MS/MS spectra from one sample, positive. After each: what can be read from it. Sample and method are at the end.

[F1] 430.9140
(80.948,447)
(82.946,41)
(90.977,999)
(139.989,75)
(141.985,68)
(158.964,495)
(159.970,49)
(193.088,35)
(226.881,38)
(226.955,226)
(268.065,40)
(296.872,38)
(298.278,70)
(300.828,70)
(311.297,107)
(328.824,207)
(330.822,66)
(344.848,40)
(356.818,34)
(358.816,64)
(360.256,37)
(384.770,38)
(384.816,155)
Likely inorganic or metal-containing ion. Eluted at 7.8 min.

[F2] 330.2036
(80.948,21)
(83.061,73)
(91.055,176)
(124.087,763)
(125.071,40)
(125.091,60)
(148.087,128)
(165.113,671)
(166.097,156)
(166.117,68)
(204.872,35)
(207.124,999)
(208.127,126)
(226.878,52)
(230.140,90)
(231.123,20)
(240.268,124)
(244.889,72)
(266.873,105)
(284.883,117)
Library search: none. Formula candidates: C16H24N7O+ (score 0.12, explains 64%). Fragments with one fitting formula: 166.097 C8H12N3O+, 124.087 C6H10N3+, 91.055 C7H7+, 83.061 C4H7N2+. Possible markers: 91.055 (benzyl or tropylium). Eluted at 7.8 min.

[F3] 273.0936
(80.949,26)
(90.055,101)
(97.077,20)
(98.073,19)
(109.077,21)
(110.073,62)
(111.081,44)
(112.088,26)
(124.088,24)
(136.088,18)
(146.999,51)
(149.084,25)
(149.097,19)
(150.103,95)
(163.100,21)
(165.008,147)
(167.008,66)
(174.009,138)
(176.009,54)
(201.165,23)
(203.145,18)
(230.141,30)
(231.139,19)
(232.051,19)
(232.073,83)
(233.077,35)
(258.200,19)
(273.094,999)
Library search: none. No confident formula. Fragments with one fitting formula: 111.081 C7H11O+. Eluted at 7.6 min.

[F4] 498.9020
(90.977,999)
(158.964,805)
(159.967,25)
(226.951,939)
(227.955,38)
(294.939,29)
Reads as salt cluster ion (C7H3O10F6Na6+). Eluted at 7.7 min.

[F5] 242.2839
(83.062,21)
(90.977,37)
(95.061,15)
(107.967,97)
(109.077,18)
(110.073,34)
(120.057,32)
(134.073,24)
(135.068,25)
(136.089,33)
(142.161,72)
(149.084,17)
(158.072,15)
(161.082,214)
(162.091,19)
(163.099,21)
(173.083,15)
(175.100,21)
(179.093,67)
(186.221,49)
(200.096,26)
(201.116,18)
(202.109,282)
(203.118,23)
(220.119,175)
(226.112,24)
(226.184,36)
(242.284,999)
Ion formula probably C16H36N+. Eluted at 7.6 min.

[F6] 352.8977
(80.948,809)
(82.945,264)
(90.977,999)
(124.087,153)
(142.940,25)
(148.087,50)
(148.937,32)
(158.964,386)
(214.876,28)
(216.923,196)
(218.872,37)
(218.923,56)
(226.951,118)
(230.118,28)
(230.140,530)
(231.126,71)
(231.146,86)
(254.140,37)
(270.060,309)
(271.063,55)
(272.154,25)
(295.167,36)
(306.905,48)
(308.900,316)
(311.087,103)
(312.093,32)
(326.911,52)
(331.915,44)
Reads as salt cluster ion (C4H4O8ClNa6+). This scan alone may not settle the call. Eluted at 7.8 min.

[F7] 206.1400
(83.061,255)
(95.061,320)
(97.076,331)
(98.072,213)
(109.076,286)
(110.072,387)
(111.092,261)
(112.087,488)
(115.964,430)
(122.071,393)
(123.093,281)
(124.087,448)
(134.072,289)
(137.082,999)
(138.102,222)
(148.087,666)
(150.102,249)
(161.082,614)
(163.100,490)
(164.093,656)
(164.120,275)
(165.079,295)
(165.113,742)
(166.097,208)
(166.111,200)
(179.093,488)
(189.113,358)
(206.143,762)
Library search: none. Formula candidates: C10H16N5+ (score 0.86, explains 73%). If C10H16N5+: assigned ions: 189.113 C10H13N4+, 165.113 C8H13N4+, 164.093 C7H10N5+, 161.082 C8H9N4+, 150.102 C8H12N3+, 148.087 C8H10N3+, 138.102 C7H12N3+, 137.082 C6H9N4+, 134.072 C7H8N3+, 124.087 C6H10N3+, 122.071 C6H8N3+, 112.087 C5H10N3+, 111.092 C6H11N2+, 110.072 C5H8N3+, 109.076 C6H9N2+, 98.072 C4H8N3+, 97.076 C5H9N2+, 95.061 C5H7N2+, 83.061 C4H7N2+. Precursor loses NH3 to 189.113, C3H6 to 164.093, C2H7N to 161.082. Eluted at 7.5 min.

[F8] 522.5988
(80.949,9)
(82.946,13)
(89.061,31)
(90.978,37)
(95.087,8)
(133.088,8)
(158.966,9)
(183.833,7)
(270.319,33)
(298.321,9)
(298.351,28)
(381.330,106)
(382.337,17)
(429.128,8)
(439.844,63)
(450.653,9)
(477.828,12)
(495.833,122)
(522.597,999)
Likely inorganic or metal-containing ion. Eluted at 7.7 min.

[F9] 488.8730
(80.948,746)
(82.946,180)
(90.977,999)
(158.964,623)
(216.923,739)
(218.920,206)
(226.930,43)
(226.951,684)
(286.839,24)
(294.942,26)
Likely inorganic or metal-containing ion. Eluted at 7.8 min.

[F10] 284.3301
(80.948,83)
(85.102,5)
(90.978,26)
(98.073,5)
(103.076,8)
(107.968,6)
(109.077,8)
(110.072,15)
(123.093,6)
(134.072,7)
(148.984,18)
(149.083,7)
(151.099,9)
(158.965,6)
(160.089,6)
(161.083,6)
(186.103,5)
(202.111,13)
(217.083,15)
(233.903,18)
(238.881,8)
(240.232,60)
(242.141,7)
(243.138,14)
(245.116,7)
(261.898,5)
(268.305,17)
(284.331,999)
Ion formula C19H42N+; adduct and structure open. This scan alone may not settle the call. Eluted at 7.7 min.

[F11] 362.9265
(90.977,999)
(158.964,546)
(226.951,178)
Reads as salt cluster ion (C5H5O10Na6+). Eluted at 7.8 min.

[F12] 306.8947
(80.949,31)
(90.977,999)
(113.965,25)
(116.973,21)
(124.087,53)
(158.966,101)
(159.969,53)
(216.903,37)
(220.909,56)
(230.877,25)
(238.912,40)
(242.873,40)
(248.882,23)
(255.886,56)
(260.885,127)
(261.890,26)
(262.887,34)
Likely inorganic or metal-containing ion. Eluted at 7.8 min.

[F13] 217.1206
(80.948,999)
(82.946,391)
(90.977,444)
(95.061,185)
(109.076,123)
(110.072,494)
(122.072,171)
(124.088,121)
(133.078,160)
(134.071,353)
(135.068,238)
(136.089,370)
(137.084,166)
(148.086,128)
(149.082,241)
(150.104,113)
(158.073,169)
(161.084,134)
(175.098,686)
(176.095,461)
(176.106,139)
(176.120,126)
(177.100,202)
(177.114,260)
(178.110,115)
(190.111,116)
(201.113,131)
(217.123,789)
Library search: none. No confident formula. Fragments with one fitting formula: 148.086 C8H10N3+, 134.071 C7H8N3+, 109.076 C6H9N2+, 95.061 C5H7N2+. Eluted at 7.7 min.

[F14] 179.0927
(81.045,62) C4H5N2+ loss of C4H6N2O
(95.061,230) C5H7N2+ loss of C3H4N2O
(96.056,92) C4H6N3+ loss of C4H5NO
(97.076,125) C5H9N2+ loss of C3H2N2O
(98.072,50) C4H8N3+ loss of C4H3NO
(109.076,62) C6H9N2+ loss of C2H2N2O
(110.072,221) C5H8N3+ loss of C3H3NO
(111.092,103) C6H11N2+ loss of C2N2O
(112.087,182) C5H10N3+ loss of C3HNO
(116.972,105)
(119.049,60)
(120.056,70) C6H6N3+ loss of C2H5NO
(121.076,61) C7H9N2+ loss of CH2N2O
(122.071,121) C6H8N3+ loss of C2H3NO
(123.092,54) C7H11N2+ loss of CN2O
(136.087,277) C7H10N3+ loss of HNCO
(137.082,999) C6H9N4+ loss of C2H2O
(137.106,85)
(138.066,61) C6H8N3O+ loss of C2H3N
(138.086,71)
(138.102,277)
(139.061,97) C5H7N4O+ loss of C3H4
(139.098,136)
(152.082,51) C7H10N3O+ loss of HCN
(161.082,80) C8H9N4+ loss of H2O
(162.102,112)
(163.097,80)
(179.093,245) precursor
C8H11N4O+; most likely C8H10N4O as [M+H]+. No structure assigned. Eluted at 7.6 min.

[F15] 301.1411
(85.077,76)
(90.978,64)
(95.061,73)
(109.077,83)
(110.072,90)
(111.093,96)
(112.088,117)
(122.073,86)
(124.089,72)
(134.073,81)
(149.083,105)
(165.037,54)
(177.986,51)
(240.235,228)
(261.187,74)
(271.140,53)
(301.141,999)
Ion formula C16H22NaO4+; adduct and structure open. Another ion of the same compound would help confirm this. Eluted at 7.7 min.

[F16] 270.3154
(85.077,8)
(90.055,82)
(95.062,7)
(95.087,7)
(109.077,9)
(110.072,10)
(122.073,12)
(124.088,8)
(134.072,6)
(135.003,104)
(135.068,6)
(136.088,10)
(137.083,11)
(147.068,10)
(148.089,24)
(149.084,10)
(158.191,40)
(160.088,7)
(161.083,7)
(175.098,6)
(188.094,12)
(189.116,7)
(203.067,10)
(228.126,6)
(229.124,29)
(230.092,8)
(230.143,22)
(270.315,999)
Ion formula probably C18H40N+. This scan alone may not settle the call. Eluted at 7.7 min.

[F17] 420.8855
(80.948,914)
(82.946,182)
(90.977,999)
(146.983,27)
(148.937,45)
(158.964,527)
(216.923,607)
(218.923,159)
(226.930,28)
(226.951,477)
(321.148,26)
Likely inorganic or metal-containing ion. Eluted at 7.8 min.

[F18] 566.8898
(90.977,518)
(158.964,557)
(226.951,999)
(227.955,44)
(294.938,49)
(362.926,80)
Likely inorganic or metal-containing ion. Eluted at 7.8 min.

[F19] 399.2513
(75.902,56)
(83.087,289)
(85.102,66)
(89.061,95) C4H9O2+
(90.978,248)
(101.097,447) C6H13O+ (piece *CCOCCCC)
(112.088,72)
(121.967,118)
(129.056,80) C6H9O3+
(143.011,107) C2H8O5P+
(163.099,75)
(171.984,61)
(199.073,999) C6H16O5P+
(200.079,71)
(228.818,67)
(299.161,573) C12H28O6P+ (piece *OP(=O)(OCCOCCCC)OCCOCCCC)
(300.169,82)
(327.204,115)
(355.264,76)
(364.398,70)
(382.404,483)
Likely Tri(butoxyethyl)phosphate, CCCCOCCOP(=O)(OCCOCCCC)OCCOCCCC (C18H39O7P, [M+H]+). This scan alone may not settle the call. Eluted at 7.5 min.
Candidates for C18H39O7P [M+H]+, with the chance of each: Tri(butoxyethyl)phosphate, CCCCOCCOP(=O)(OCCOCCCC)OCCOCCCC (88%) | not listed (12%)

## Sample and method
Listed for the study as a whole: Homo sapiens, environmental samples
Mass spectrometer: Orbitrap (Q-Exactive)
Study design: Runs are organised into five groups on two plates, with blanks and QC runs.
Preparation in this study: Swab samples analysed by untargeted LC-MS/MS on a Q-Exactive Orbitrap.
Sample metadata: material: swab
